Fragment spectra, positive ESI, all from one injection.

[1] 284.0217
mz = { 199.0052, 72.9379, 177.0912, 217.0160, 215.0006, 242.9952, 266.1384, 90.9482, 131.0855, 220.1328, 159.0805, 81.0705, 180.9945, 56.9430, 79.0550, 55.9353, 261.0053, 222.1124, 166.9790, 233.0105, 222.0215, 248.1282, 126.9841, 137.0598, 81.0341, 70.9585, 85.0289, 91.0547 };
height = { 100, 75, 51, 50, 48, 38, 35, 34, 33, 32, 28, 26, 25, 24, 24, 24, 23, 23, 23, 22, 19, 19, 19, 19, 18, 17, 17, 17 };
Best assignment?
Small ions: 91.0547 C7H7+, 85.0289 C4H5O2+, 81.0705 C6H9+, 81.0341 C5H5O+. Collision energy 27.5.

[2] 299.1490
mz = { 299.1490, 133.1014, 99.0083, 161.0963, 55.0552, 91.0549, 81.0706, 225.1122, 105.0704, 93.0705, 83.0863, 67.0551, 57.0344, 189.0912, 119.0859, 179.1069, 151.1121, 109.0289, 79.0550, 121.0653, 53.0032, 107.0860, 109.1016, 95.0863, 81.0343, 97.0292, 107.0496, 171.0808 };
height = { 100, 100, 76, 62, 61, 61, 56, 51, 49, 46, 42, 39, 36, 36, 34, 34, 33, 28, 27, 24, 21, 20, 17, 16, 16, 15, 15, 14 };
ann = ["C15H23O6+ (precursor)", "C10H13+ (loss of C5H10O6)", "C4H3O3+", "C11H13O+ (loss of C4H10O5)", "C4H7+", "C7H7+", "C6H9+", "C12H17O4+ (loss of C3H6O2)", "C8H9+ (loss of C7H14O6)", "C7H9+", "C6H11+", "C5H7+", "C3H5O+", "C12H13O2+ (loss of C3H10O4)", "C9H11+ (loss of C6H12O6)", "C11H15O2+ (loss of C4H8O4)", "C10H15O+ (loss of C5H8O5)", "C6H5O2+ (loss of C9H18O4)", "C6H7+", "C8H9O+ (loss of C7H14O5)", "C3HO+", "C8H11+ (loss of C7H12O6)", "C8H13+ (loss of C7H10O6)", "C7H11+", "C5H5O+", "C5H5O2+", "C7H7O+ (loss of C8H16O5)", "C12H11O+ (loss of C3H12O5)"]
What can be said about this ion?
Likely formula C15H22O6 ([M+H]+, ion C15H23O6+). Confidence 0.80. Collision energy 27.5.

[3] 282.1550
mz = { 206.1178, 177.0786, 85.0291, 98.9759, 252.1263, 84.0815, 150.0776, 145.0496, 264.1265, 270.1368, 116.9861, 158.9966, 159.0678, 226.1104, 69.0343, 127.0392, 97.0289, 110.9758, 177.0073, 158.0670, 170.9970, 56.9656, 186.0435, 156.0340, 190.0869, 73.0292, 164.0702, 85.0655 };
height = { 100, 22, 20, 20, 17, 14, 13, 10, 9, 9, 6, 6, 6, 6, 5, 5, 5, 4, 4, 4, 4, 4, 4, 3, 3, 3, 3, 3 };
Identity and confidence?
Small ions: 150.0776 C6H8N5+, 84.0815 C5H10N+. Collision energy 27.5.

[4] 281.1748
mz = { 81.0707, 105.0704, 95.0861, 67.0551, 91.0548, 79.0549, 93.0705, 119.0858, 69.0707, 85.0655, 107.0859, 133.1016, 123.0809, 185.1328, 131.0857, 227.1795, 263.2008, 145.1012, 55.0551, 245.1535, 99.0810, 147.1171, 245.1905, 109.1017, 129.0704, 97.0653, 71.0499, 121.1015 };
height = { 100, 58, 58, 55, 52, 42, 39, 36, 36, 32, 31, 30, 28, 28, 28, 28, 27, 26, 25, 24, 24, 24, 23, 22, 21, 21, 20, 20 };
ann = ["C6H9+", "C8H9+ (loss of C8H16O4)", "C7H11+ (loss of C9H14O4)", "C5H7+", "C7H7+ (loss of C9H18O4)", "C6H7+", "C7H9+ (loss of C9H16O4)", "C9H11+ (loss of C7H14O4)", "C5H9+", "C5H9O+ (loss of C11H16O3)", "C8H11+ (loss of C8H14O4)", "C10H13+ (loss of C6H12O4)", "C8H11O+ (loss of C8H14O3)", "C14H17+ (loss of C2H8O4)", "C10H11+ (loss of C6H14O4)", "", "", "C11H13+ (loss of C5H12O4)", "C4H7+", "C16H21O2+ (loss of 2 H2O)", "C6H11O+ (loss of C10H14O3)", "C11H15+ (loss of C5H10O4)", "", "C8H13+ (loss of C8H12O4)", "C10H9+ (loss of C6H16O4)", "C6H9O+ (loss of C10H16O3)", "C4H7O+", "C9H13+ (loss of C7H12O4)"]
What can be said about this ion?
Best ion formula, uncertain: C16H25O4+. The call may need more than this one scan. Confidence 0.71. Collision energy 27.5.

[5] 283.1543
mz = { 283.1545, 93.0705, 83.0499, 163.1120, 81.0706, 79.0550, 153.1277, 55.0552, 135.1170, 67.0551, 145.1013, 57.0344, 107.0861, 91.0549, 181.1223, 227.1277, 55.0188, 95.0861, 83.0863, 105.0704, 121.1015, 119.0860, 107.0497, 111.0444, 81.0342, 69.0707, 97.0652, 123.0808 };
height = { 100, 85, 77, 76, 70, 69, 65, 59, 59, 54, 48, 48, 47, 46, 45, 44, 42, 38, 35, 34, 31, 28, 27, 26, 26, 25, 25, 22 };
ann = ["C15H23O5+ (precursor)", "C7H9+ (loss of C8H14O5)", "C5H7O+", "C11H15O+ (loss of C4H8O4)", "C6H9+", "C6H7+", "C10H17O+ (loss of C5H6O4)", "C4H7+", "C10H15+ (loss of C5H8O5)", "C5H7+", "C11H13+ (loss of C4H10O5)", "C3H5O+", "C8H11+ (loss of C7H12O5)", "C7H7+ (loss of C8H16O5)", "C11H17O2+ (loss of C4H6O3)", "C12H19O4+ (loss of C3H4O)", "C3H3O+", "C7H11+ (loss of C8H12O5)", "C6H11+", "C8H9+ (loss of C7H14O5)", "C9H13+ (loss of C6H10O5)", "C9H11+ (loss of C6H12O5)", "C7H7O+ (loss of C8H16O4)", "C6H7O2+ (loss of C9H16O3)", "C5H5O+", "C5H9+", "C6H9O+ (loss of C9H14O4)", "C8H11O+ (loss of C7H12O4)"]
Best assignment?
Likely formula C15H22O5 ([M+H]+, ion C15H23O5+). Confidence 0.79. Collision energy 27.5.

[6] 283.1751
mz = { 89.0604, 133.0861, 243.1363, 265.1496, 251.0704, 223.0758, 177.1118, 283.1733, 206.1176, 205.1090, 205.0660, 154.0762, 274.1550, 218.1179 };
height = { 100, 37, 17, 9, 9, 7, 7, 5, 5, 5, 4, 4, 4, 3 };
ann = ["C4H9O2+ (loss of C8H18O5)", "C6H13O3+ (loss of C6H14O4)", "", "", "", "", "C8H17O4+ (loss of C4H10O3)", "C12H27O7+ (precursor)", "", "", "", "", "", ""]
Annotation?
Tentatively Hexaethylene glycol, OCCOCCOCCOCCOCCOCCO (C12H26O7, [M+H]+). Class: Organooxygen compounds. Confidence 0.58. Collision energy 27.5.
Possible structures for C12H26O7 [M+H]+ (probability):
- 0.58 Hexaethylene glycol, OCCOCCOCCOCCOCCOCCO
- 0.42 other

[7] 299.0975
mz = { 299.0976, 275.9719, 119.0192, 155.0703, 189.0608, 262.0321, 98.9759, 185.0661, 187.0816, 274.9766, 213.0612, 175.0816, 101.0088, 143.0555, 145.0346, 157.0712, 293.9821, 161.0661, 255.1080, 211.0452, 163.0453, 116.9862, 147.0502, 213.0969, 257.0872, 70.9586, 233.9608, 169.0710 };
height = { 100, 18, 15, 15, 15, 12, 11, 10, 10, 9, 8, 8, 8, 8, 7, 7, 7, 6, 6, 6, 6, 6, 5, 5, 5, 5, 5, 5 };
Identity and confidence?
Neutral losses: C2H2O to 257.0872, CO2 to 255.1080, C3H2O3 to 213.0969. Collision energy 27.5.

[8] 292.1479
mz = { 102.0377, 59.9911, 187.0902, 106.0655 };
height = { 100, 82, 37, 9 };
ann = ["C4H8NS+ (loss of C11H14N2O)", "CH2NS+", "C8H15N2OS+ (loss of C7H7N)", "C7H8N+ (loss of C8H14N2OS)"]
Best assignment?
Likely CC(C)N=C1SCN(c2ccccc2)C(=O)N1C(C)C (C15H21N3OS, [M+H]+). Class: Azolidines. Confidence 0.77. Collision energy 27.5.
Possible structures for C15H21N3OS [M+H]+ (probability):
- 0.77 CC(C)N=C1SCN(c2ccccc2)C(=O)N1C(C)C
- 0.23 other

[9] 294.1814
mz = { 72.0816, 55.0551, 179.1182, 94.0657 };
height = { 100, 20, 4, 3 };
ann = ["C4H10N+", "C4H7+", "", ""]
What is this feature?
Likely formula C15H23N3O3 ([M+H]+, ion C15H24N3O3+). Confidence 0.74. Collision energy 27.5.

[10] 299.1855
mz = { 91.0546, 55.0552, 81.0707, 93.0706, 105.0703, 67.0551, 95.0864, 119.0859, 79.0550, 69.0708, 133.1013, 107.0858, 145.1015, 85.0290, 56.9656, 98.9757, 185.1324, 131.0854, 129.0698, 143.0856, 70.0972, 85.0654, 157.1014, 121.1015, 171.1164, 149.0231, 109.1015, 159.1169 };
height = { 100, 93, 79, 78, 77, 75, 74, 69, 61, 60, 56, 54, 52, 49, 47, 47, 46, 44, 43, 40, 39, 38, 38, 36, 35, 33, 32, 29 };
ann = ["C7H7+", "C4H7+", "C6H9+", "C7H9+", "C8H9+ (loss of C8H18O5)", "C5H7+", "C7H11+", "C9H11+ (loss of C7H16O5)", "C6H7+", "C5H9+", "C10H13+ (loss of C6H14O5)", "C8H11+ (loss of C8H16O5)", "C11H13+ (loss of C5H14O5)", "C4H5O2+", "", "", "C14H17+ (loss of C2H10O5)", "C10H11+ (loss of C6H16O5)", "C10H9+ (loss of C6H18O5)", "C11H11+ (loss of C5H16O5)", "", "C5H9O+", "C12H13+ (loss of C4H14O5)", "C9H13+ (loss of C7H14O5)", "C13H15+ (loss of C3H12O5)", "C8H5O3+ (loss of C8H22O2)", "C8H13+ (loss of C8H14O5)", "C12H15+ (loss of C4H12O5)"]
Best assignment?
Likely formula C16H26O5 ([M+H]+, ion C16H27O5+). Confidence 0.74. Collision energy 27.5.

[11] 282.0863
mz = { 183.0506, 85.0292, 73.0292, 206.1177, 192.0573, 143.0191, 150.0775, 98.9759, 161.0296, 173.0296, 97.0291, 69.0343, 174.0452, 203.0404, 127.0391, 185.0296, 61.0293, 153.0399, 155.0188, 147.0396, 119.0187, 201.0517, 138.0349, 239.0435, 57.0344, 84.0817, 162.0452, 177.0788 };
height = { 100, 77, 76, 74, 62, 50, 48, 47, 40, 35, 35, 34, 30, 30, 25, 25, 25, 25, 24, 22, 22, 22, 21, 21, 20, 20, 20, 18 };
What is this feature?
Small ions: 150.0775 C6H8N5+, 127.0391 C6H7O3+, 97.0291 C5H5O2+. Collision energy 27.5.

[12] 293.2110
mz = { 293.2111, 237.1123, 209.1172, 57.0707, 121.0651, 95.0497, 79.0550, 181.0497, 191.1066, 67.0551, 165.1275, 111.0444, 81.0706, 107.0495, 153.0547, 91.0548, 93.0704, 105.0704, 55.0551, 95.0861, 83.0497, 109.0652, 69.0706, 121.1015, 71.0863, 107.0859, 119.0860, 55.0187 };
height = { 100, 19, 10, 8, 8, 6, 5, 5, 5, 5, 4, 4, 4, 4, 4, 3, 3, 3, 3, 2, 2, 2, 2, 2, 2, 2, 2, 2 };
ann = ["C18H29O3+ (precursor)", "", "C12H17O3+ (loss of C6H12)", "C4H9+", "C8H9O+ (loss of C10H20O2)", "C6H7O+ (loss of C12H22O2)", "C6H7+", "", "C12H15O2+ (loss of C6H14O)", "C5H7+", "C11H17O+ (loss of C7H12O2)", "C6H7O2+ (loss of C12H22O)", "C6H9+", "C7H7O+ (loss of C11H22O2)", "C8H9O3+ (loss of C10H20)", "C7H7+", "C7H9+", "C8H9+ (loss of C10H20O3)", "C4H7+", "C7H11+ (loss of C11H18O3)", "C5H7O+", "C7H9O+ (loss of C11H20O2)", "C5H9+", "C9H13+ (loss of C9H16O3)", "C5H11+", "C8H11+ (loss of C10H18O3)", "C9H11+ (loss of C9H18O3)", "C3H3O+"]
Which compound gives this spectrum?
The ion is C18H29O3+. Confidence 1.00. Collision energy 27.5.

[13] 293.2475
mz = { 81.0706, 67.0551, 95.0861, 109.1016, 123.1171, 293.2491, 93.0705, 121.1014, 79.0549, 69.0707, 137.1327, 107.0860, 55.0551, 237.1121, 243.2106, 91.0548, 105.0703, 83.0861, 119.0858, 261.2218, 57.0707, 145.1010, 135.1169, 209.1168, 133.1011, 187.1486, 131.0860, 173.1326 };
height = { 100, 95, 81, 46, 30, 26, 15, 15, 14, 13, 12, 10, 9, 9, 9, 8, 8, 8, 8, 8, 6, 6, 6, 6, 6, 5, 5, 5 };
ann = ["C6H9+", "C5H7+", "C7H11+ (loss of C12H22O2)", "C8H13+ (loss of C11H20O2)", "C9H15+ (loss of C10H18O2)", "C19H33O2+ (precursor)", "C7H9+", "C9H13+ (loss of C10H20O2)", "C6H7+", "C5H9+", "C10H17+ (loss of C9H16O2)", "C8H11+ (loss of C11H22O2)", "C4H7+", "", "C18H27+ (loss of CH6O2)", "C7H7+", "C8H9+ (loss of C11H24O2)", "C6H11+", "C9H11+ (loss of C10H22O2)", "C18H29O+ (loss of CH4O)", "C4H9+", "C11H13+ (loss of C8H20O2)", "C10H15+ (loss of C9H18O2)", "", "C10H13+ (loss of C9H20O2)", "", "C10H11+ (loss of C9H22O2)", ""]
Which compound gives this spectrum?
A weak lead: FA 18:3 methyl ester, C19H32O2, [M+H]+. Confidence 0.59. Collision energy 27.5.

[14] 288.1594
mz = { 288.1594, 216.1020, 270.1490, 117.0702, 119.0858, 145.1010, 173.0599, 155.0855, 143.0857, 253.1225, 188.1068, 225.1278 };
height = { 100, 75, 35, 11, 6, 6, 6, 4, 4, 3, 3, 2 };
ann = ["C17H22NO3+ (precursor)", "C13H14NO2+ (loss of C4H8O)", "C17H20NO2+ (loss of H2O)", "C9H9+ (loss of C8H13NO3)", "C9H11+ (loss of C8H11NO3)", "C11H13+ (loss of C6H9NO3)", "C11H9O2+ (loss of C6H13NO)", "C12H11+ (loss of C5H11NO3)", "C11H11+ (loss of C6H11NO3)", "", "", ""]
Best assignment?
Tentatively Cc1ccc(C)c(C2=C(O)C3(CCC(O)CC3)NC2=O)c1 or a related isomer (C17H21NO3, [M+H]+). Class: Benzene and substituted derivatives. Confidence 0.50. Collision energy 27.5.
Possible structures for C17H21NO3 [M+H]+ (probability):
- 0.41 Cc1ccc(C)c(C2=C(O)C3(CCC(O)CC3)NC2=O)c1
- 0.08 Cc1ccc(C2=C(O)C3(CCC(O)CC3)NC2=O)c(C)c1
- 0.51 other

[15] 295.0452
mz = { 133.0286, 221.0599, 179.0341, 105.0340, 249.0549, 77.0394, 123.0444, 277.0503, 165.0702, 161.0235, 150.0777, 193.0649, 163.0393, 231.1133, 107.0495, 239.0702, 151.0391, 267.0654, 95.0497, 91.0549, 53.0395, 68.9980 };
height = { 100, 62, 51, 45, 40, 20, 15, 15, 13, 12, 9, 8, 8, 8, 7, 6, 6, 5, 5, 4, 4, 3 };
ann = ["C8H5O2+ (loss of C5H6O6)", "", "C9H7O4+ (loss of C4H4O4)", "C7H5O+ (loss of C6H6O7)", "", "C6H5+", "C7H7O2+ (loss of C6H4O6)", "", "", "C9H5O3+ (loss of C4H6O5)", "", "", "C9H7O3+ (loss of C4H4O5)", "", "C7H7O+ (loss of C6H4O7)", "", "C8H7O3+ (loss of C5H4O5)", "", "C6H7O+ (loss of C7H4O7)", "", "", ""]
Identity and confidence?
Likely formula C13H10O8 ([M+H]+, ion C13H11O8+). Confidence 0.86. Collision energy 27.5.

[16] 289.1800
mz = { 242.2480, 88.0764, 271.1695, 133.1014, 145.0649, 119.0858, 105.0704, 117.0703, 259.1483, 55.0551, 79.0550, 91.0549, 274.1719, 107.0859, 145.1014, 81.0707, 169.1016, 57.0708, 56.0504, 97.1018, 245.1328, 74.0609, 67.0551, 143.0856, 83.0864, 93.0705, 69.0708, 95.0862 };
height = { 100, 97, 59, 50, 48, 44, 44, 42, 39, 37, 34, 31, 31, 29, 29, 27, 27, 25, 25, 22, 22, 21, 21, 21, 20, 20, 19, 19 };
ann = ["", "", "C18H23O2+ (loss of H2O)", "C10H13+ (loss of C8H12O3)", "C10H9O+ (loss of C8H16O2)", "C9H11+ (loss of C9H14O3)", "C8H9+ (loss of C10H16O3)", "C9H9+ (loss of C9H16O3)", "", "C4H7+", "C6H7+", "C7H7+ (loss of C11H18O3)", "", "C8H11+ (loss of C10H14O3)", "C11H13+ (loss of C7H12O3)", "C6H9+", "C13H13+ (loss of C5H12O3)", "C4H9+", "", "C7H13+ (loss of C11H12O3)", "", "", "C5H7+", "C11H11+ (loss of C7H14O3)", "C6H11+", "C7H9+ (loss of C11H16O3)", "C5H9+", "C7H11+ (loss of C11H14O3)"]
Which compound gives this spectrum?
The ion is C18H25O3+. Confidence 0.98. Collision energy 27.5.

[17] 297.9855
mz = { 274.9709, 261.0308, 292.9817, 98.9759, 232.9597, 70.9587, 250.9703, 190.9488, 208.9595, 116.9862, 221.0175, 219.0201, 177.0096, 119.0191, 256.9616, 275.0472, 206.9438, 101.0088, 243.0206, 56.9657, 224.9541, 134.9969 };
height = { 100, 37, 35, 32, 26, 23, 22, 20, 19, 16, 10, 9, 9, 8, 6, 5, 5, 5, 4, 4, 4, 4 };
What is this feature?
Likely inorganic or metal-containing ion. Confidence 0.80. Collision energy 27.5.

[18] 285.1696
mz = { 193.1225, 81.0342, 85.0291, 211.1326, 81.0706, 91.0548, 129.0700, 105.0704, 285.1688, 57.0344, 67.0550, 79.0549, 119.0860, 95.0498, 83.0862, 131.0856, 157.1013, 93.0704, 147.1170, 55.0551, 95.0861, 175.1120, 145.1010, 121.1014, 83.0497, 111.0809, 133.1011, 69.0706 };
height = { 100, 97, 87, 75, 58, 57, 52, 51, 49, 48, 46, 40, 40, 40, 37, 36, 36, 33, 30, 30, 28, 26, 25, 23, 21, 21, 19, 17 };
ann = ["C12H17O2+ (loss of C3H8O3)", "C5H5O+", "C4H5O2+", "C12H19O3+ (loss of C3H6O2)", "C6H9+", "C7H7+ (loss of C8H18O5)", "C10H9+ (loss of C5H16O5)", "C8H9+ (loss of C7H16O5)", "C15H25O5+ (precursor)", "C3H5O+", "C5H7+", "C6H7+", "C9H11+ (loss of C6H14O5)", "C6H7O+ (loss of C9H18O4)", "C6H11+", "C10H11+ (loss of C5H14O5)", "C12H13+ (loss of C3H12O5)", "C7H9+ (loss of C8H16O5)", "C11H15+ (loss of C4H10O5)", "C4H7+", "C7H11+ (loss of C8H14O5)", "C12H15O+ (loss of C3H10O4)", "C11H13+ (loss of C4H12O5)", "C9H13+ (loss of C6H12O5)", "C5H7O+", "C7H11O+ (loss of C8H14O4)", "C10H13+ (loss of C5H12O5)", "C5H9+"]
Identity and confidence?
Likely formula C15H24O5 ([M+H]+, ion C15H25O5+). Class: Fatty Acyls. Confidence 0.72. Collision energy 27.5.
Possible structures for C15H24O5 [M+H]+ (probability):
- 0.11 O=C(CCCCCCCc1ccco1)OCC(O)CO (in silico)
- 0.10 CCC=CCC1C(=O)CCC1CC(=O)OCC(O)CO
- 0.79 other

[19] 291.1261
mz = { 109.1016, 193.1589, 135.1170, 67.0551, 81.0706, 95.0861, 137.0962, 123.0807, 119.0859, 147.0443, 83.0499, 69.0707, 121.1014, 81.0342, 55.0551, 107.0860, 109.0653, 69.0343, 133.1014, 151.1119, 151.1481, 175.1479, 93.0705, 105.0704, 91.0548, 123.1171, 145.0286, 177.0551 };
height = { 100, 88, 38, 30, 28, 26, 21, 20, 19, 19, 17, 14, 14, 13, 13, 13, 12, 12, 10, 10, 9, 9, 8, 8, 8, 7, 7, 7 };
ann = ["C8H13+ (loss of C5H10O5S)", "C13H21O+ (loss of H2O4S)", "C10H15+ (loss of C3H8O5S)", "C5H7+", "C6H9+", "C7H11+ (loss of C6H12O5S)", "C9H13O+ (loss of C4H10O4S)", "C8H11O+ (loss of C5H12O4S)", "C9H11+ (loss of C4H12O5S)", "C9H7O2+ (loss of C4H16O3S)", "C5H7O+", "C5H9+", "C9H13+ (loss of C4H10O5S)", "C5H5O+", "C4H7+", "C8H11+ (loss of C5H12O5S)", "C7H9O+ (loss of C6H14O4S)", "C4H5O+", "C10H13+ (loss of C3H10O5S)", "C10H15O+ (loss of C3H8O4S)", "C11H19+ (loss of C2H4O5S)", "", "C7H9+ (loss of C6H14O5S)", "C8H9+ (loss of C5H14O5S)", "C7H7+", "C9H15+ (loss of C4H8O5S)", "C9H5O2+ (loss of C4H18O3S)", "C10H9O3+ (loss of C3H14O2S)"]
Best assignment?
Likely formula C13H22O5S ([M+H]+, ion C13H23O5S+). Confidence 0.88. Collision energy 27.5.
Possible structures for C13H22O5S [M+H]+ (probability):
- 0.15 CC1=CC(=O)CC(C)(C)C1CCC(C)OS(=O)(=O)O (in silico)
- 0.85 other

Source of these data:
Study organism: Adiantum capillus-veneris
Mass spectrometer: Q Exactive
Data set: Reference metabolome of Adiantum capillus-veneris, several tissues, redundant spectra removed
